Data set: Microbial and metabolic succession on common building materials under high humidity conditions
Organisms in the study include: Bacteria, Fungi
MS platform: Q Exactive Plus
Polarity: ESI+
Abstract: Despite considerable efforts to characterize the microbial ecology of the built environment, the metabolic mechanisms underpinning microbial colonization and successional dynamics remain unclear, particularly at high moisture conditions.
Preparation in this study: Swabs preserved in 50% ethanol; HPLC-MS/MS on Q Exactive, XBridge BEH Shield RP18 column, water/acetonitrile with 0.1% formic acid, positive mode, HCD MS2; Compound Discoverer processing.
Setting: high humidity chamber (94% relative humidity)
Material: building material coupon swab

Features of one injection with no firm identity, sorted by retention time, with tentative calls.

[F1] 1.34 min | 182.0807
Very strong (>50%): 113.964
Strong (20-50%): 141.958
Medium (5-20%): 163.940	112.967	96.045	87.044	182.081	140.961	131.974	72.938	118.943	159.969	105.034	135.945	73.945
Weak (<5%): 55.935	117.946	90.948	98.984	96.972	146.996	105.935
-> Composition C9H12NO3+; not identified further. This scan alone may not settle the call. Much of the strong signal is not assigned to this ion.

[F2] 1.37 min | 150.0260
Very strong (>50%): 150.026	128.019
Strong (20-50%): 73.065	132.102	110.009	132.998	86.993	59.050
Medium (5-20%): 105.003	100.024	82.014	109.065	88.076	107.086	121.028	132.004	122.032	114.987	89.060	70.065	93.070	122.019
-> Losses from the precursor: CO to 122.032.

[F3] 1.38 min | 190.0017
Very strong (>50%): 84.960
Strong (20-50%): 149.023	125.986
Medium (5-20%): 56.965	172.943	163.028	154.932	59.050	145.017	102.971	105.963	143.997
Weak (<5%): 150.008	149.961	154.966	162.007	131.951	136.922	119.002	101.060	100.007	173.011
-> Reads as calcium adduct ion (CaC4H8NO5+).
